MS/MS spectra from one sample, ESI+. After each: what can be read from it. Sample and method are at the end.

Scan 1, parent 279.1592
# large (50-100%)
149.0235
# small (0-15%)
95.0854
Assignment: [M+H]+ of C16H22O4; a weak lead is Dibutyl phthalate, CCCCOC(=O)c1ccccc1C(=O)OCCCC or something close to it. Likely class: Benzene and substituted derivatives. Eluted at 748 s.
Candidates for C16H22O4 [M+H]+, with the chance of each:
- Dibutyl phthalate, CCCCOC(=O)c1ccccc1C(=O)OCCCC, p=0.52
- Diisobutyl phthalate, CC(C)COC(=O)c1ccccc1C(=O)OCC(C)C, p=0.07
- MEHP, CCCCC(CC)COC(=O)c1ccccc1C(=O)O, p=0.05
- none of these, p=0.36
Annotated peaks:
- 149.0235: C8H5O3+

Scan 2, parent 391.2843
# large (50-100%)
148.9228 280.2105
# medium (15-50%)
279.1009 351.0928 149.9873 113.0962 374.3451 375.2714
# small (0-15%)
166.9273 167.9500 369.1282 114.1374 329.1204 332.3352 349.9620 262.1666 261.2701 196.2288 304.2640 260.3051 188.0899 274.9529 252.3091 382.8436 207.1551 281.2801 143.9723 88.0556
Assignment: Ion formula probably C24H39O4+. Some main peaks are unassigned, so the spectrum may be mixed. Eluted at 759 s.

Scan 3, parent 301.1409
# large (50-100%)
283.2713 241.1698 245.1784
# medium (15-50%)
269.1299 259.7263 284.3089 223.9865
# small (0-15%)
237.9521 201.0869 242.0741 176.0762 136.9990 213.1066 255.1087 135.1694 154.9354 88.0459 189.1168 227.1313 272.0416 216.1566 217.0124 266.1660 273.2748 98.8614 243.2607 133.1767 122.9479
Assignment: Ion formula probably C16H22NaO4+. Some main peaks are unassigned, so the spectrum may be mixed. Eluted at 764 s.

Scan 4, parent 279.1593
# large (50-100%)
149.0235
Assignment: [M+H]+ of C16H22O4; a weak lead is Dibutyl phthalate, CCCCOC(=O)c1ccccc1C(=O)OCCCC or something close to it. Likely class: Benzene and substituted derivatives. Eluted at 772 s.
Candidates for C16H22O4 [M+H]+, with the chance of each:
- Dibutyl phthalate, CCCCOC(=O)c1ccccc1C(=O)OCCCC, p=0.52
- Diisobutyl phthalate, CC(C)COC(=O)c1ccccc1C(=O)OCC(C)C, p=0.07
- MEHP, CCCCC(CC)COC(=O)c1ccccc1C(=O)O, p=0.05
- none of these, p=0.36
Annotated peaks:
- 149.0235: C8H5O3+

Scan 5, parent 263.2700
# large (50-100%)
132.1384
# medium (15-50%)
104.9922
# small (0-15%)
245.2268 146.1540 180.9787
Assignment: Ion formula probably C14H35N2O2+. A better scan would help confirm this. Eluted at 780 s.
Annotated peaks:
- 132.1384: C7H18NO+

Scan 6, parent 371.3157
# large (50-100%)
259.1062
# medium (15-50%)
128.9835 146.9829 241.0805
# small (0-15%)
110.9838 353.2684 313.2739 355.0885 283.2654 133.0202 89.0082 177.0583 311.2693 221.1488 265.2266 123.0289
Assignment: The ion is C22H43O4+. A better scan would help confirm this. Some main peaks are unassigned, so the spectrum may be mixed. Eluted at 789 s.

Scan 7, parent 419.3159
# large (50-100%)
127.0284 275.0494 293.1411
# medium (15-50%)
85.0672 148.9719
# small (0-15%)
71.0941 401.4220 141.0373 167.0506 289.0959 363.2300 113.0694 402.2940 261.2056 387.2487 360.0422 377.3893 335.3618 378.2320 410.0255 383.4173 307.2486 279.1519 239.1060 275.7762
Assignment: The ion is C26H43O4+. A better scan would help confirm this. Some main peaks are unassigned, so the spectrum may be mixed. Eluted at 793 s.

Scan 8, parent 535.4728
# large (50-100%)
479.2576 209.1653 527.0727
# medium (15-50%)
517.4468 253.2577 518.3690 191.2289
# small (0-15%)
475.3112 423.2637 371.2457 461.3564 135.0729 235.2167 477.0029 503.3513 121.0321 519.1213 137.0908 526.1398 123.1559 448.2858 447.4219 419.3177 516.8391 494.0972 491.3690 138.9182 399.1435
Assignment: The ion is C34H63O4+. A better scan would help confirm this. Some main peaks are unassigned, so the spectrum may be mixed. Eluted at 794 s.

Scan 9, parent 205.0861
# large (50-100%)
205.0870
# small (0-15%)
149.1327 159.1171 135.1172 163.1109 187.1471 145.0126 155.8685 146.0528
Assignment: The ion is C12H13O3+. A better scan would help confirm this. Eluted at 798 s.

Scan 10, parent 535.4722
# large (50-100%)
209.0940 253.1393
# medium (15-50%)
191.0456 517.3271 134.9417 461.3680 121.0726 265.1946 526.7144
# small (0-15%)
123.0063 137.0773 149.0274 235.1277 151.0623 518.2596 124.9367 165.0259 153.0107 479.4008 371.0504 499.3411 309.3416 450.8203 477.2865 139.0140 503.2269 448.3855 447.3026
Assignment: The ion is C34H63O4+. A better scan would help confirm this. Some main peaks are unassigned, so the spectrum may be mixed. Eluted at 816 s.

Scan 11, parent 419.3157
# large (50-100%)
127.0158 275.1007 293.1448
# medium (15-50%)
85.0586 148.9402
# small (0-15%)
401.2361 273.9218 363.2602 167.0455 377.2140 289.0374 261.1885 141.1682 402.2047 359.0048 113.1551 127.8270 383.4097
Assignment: The ion is C26H43O4+. A better scan would help confirm this. Some main peaks are unassigned, so the spectrum may be mixed. Eluted at 817 s.

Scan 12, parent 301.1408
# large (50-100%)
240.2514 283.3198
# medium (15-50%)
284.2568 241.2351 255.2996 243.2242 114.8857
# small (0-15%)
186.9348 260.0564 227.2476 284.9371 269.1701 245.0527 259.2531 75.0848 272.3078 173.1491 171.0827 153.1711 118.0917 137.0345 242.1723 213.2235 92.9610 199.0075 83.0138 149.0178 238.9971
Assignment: Ion formula probably C16H22NaO4+. A better scan would help confirm this. Some main peaks are unassigned, so the spectrum may be mixed. Eluted at 818 s.

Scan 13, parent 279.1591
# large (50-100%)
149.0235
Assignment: [M+H]+ of C16H22O4; a weak lead is Dibutyl phthalate, CCCCOC(=O)c1ccccc1C(=O)OCCCC or something close to it. Likely class: Benzene and substituted derivatives. Eluted at 821 s.
Candidates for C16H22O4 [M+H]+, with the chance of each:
- Dibutyl phthalate, CCCCOC(=O)c1ccccc1C(=O)OCCCC, p=0.52
- Diisobutyl phthalate, CC(C)COC(=O)c1ccccc1C(=O)OCC(C)C, p=0.07
- MEHP, CCCCC(CC)COC(=O)c1ccccc1C(=O)O, p=0.05
- none of these, p=0.36
Annotated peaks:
- 149.0235: C8H5O3+

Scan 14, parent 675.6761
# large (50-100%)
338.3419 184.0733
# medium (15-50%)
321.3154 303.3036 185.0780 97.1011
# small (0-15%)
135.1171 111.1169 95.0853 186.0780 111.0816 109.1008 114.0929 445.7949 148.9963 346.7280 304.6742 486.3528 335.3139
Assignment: The ion at 338.3419 would be the monomer if this is a proton-bound dimer. Small ions: 135.1171 C10H15+, 111.1169 C8H15+, 109.1008 C8H13+, 97.1011 C7H13+, 95.0853 C7H11+. Formula: undetermined. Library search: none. Eluted at 826 s.

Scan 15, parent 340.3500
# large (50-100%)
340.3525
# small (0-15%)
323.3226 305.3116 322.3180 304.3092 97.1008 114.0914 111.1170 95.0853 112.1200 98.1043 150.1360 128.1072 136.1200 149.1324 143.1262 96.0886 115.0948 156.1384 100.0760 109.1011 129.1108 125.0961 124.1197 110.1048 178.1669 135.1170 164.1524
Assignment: Mass differences fit NH3 to 323.3226. Small ions: 135.1170 C10H15+, 128.1072 C7H14NO+, 125.0961 C8H13O+, 114.0914 C6H12NO+, 111.1170 C8H15+, 109.1011 C8H13+, 100.0760 C5H10NO+, 97.1008 C7H13+, 95.0853 C7H11+. Formula: undetermined. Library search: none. Eluted at 826 s.

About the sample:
Sample origin: Homo sapiens
Mass spectrometer: LTQ Velos ETD
Sample: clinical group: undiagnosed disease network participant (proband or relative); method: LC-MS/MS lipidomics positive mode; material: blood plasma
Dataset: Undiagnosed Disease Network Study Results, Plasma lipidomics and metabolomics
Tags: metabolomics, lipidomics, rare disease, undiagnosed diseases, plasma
